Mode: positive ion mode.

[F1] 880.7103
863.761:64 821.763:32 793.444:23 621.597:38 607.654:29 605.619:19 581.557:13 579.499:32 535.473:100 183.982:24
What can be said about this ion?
Best ion formula, uncertain: C52H99NO7P+. This scan alone may not settle the call. Elutes at 3885 s.

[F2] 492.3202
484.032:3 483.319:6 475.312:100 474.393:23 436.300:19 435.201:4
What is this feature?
Best ion formula, uncertain: C28H47NO4P+. Another ion of the same compound would help confirm this. Much of the strong signal is not assigned to this ion. Elutes at 3875 s.

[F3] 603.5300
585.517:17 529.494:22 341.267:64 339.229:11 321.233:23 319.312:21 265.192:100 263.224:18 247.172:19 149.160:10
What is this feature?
Best ion formula, uncertain: C39H71O4+. Elutes at 3809 s.
Fragment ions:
  265.192: C20H25+
  341.267: C20H37O4+
  529.494: C36H65O2+ loss of C3H6O2
  585.517: C39H69O3+ loss of H2O

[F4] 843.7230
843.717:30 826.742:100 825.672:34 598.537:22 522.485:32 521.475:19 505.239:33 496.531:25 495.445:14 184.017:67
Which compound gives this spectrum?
Best ion formula, uncertain: C53H96NO6+. What was isolated is the M+1 isotope of that ion. Elutes at 3860 s.

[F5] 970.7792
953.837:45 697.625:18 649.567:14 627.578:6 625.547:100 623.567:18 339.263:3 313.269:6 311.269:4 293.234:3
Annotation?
Best ion formula, uncertain: C63H104NO6+. Elutes at 3915 s.

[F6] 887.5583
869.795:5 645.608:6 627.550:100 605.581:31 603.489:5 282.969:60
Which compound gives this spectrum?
Likely formula C47H83O13P ([M+H]+, ion C47H84O13P+). This scan alone may not settle the call. Elutes at 3899 s.
Fragment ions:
  603.489: C38H68O3P+
  605.581: C40H77O3+
  627.550: C38H75O6+

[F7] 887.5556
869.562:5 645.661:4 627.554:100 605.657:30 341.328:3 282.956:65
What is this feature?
Tentatively the lipid PI 38:4 (C47H83O13P, [M+H]+). This scan alone may not settle the call. Elutes at 3774 s.
Fragment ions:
  627.554: C38H75O6+

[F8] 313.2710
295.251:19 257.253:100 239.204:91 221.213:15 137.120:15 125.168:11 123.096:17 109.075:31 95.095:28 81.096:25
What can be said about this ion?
Best ion formula, uncertain: C19H37O3+. This scan alone may not settle the call. Much of the strong signal is not assigned to this ion. Elutes at 3848 s.

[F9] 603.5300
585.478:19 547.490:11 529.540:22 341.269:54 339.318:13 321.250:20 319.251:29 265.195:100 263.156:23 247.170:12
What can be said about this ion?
Best ion formula, uncertain: C39H71O4+. Elutes at 3740 s.

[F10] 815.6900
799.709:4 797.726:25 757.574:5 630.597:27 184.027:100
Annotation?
Probably SM 42:1;O2, C47H95N2O6P, as [M+H]+. This scan alone may not settle the call. Elutes at 3822 s.
Fragment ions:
  184.027: C8H9O3P+•

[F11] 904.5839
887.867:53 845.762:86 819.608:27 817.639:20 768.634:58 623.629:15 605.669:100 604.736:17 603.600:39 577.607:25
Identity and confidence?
Best ion formula, uncertain: C47H87NO13P+. Much of the strong signal is not assigned to this ion. Elutes at 3828 s.

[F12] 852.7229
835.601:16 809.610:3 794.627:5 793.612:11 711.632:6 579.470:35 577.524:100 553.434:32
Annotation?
Best ion formula, uncertain: C51H98NO8+. This scan alone may not settle the call. Elutes at 3707 s.

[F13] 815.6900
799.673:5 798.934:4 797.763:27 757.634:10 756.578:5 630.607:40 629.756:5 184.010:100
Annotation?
Best ion formula, uncertain: C47H96N2O6P+. This scan alone may not settle the call. Elutes at 3906 s.

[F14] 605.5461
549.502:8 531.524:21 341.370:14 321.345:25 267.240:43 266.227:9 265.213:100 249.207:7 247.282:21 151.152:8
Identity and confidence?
Best ion formula, uncertain: C39H73O4+. Elutes at 3877 s.

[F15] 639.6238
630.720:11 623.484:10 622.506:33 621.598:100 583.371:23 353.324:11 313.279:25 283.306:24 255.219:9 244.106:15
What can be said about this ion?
Best ion formula, uncertain: C41H83O4+. This scan alone may not settle the call. Much of the strong signal is not assigned to this ion. Elutes at 3884 s.

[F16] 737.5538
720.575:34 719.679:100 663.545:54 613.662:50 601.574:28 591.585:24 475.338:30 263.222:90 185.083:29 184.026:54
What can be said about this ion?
Best ion formula, uncertain: C42H78N2O6P+. This scan alone may not settle the call. Elutes at 3903 s.

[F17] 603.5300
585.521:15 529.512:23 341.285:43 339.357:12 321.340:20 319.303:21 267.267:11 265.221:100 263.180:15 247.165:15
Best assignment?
Best ion formula, uncertain: C39H71O4+. Much of the strong signal is not assigned to this ion. Elutes at 3872 s.

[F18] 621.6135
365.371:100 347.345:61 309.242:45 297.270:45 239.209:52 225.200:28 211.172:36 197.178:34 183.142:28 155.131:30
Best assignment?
Best ion formula, uncertain: C41H81O3+. This scan alone may not settle the call. Much of the strong signal is not assigned to this ion. Elutes at 3878 s.

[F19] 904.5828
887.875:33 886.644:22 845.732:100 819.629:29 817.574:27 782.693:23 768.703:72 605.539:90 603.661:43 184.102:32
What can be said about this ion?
Best ion formula, uncertain: C47H87NO13P+. Much of the strong signal is not assigned to this ion. Elutes at 3748 s.

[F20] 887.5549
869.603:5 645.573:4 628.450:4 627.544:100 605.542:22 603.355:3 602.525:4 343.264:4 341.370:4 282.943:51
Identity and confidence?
Likely formula C45H85O13P ([M+Na]+, ion C45H85NaO13P+). Class: Glycerophospholipids. This scan alone may not settle the call. Elutes at 3835 s.
Fragment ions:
  282.943: C4H5NaO11P+
  605.542: C37H74NaO4+

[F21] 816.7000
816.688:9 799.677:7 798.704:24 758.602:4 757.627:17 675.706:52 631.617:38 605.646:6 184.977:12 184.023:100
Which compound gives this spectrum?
Best ion formula, uncertain: C47H96N2O6P+. What was isolated is the M+1 isotope of that ion. Elutes at 3785 s.

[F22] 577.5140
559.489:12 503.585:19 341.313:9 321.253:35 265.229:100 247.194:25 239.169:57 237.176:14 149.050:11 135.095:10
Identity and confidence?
Best ion formula, uncertain: C37H69O4+. This scan alone may not settle the call. Elutes at 3889 s.

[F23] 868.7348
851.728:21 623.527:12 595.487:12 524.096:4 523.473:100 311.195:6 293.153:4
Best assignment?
Best ion formula, uncertain: C55H98NO6+. Class: Glycerolipids. Elutes at 3921 s.
Fragment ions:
  523.473: C36H61NO+•
  595.487: C36H67O6+
  851.728: C55H97NO5+•

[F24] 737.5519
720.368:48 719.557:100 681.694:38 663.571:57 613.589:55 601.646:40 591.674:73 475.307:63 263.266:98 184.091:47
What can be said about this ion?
Best ion formula, uncertain: C42H78N2O6P+. This scan alone may not settle the call. Elutes at 3837 s.

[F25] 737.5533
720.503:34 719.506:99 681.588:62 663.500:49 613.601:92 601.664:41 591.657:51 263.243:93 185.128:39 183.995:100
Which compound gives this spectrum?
Best ion formula, uncertain: C42H78N2O6P+. This scan alone may not settle the call. Elutes at 3760 s.

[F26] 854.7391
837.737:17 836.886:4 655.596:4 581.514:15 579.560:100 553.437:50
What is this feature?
Ion formula C51H100NO8+; adduct and structure open. This scan alone may not settle the call. Elutes at 3845 s.

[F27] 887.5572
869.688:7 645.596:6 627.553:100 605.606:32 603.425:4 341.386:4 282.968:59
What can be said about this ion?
Likely formula C47H83O13P ([M+H]+, ion C47H84O13P+). This scan alone may not settle the call. Elutes at 3700 s.
Fragment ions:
  282.968: C3H8O13P+
  627.553: C38H75O6+

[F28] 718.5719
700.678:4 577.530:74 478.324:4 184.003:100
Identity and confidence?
Best ion formula, uncertain: C40H81NO7P+. This scan alone may not settle the call. Elutes at 3811 s.

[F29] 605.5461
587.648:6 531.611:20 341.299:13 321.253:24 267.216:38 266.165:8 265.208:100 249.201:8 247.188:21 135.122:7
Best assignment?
Best ion formula, uncertain: C39H73O4+. Elutes at 3816 s.

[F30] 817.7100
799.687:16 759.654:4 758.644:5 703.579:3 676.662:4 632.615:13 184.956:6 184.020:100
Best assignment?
Ion formula C47H98N2O6P+; adduct and structure open. This scan alone may not settle the call. Much of the strong signal is not assigned to this ion. Elutes at 3732 s.

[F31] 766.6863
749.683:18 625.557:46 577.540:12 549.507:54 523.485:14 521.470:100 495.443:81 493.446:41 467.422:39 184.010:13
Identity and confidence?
Ion formula C47H92NO6+; adduct and structure open. This scan alone may not settle the call. Elutes at 3870 s.

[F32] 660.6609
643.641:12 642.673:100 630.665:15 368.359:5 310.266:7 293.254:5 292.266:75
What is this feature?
Ion formula C44H86NO2+; adduct and structure open. This scan alone may not settle the call. Elutes at 3796 s.

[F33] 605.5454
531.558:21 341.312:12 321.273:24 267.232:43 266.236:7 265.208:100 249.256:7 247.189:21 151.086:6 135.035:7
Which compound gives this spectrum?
Ion formula C39H73O4+; adduct and structure open. This scan alone may not settle the call. Elutes at 3749 s.

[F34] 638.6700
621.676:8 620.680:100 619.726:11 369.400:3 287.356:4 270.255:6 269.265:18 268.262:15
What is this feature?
Reads as inorganic or metal-containing ion. This scan alone may not settle the call. Elutes at 3780 s.

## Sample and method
Sample origin: Homo sapiens
Instrument: LTQ Orbitrap Velos
Preparation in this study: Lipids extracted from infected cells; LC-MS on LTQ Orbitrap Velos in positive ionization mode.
Sample: time: 0 h post-infection; strain: 2B4; material: cells; method: lipidomics, positive ionization, LTQ Orbitrap Velos; treatment: icSARS-CoV infection; dose: MOI 5
Study: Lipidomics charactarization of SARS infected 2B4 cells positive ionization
Tags: proteomics
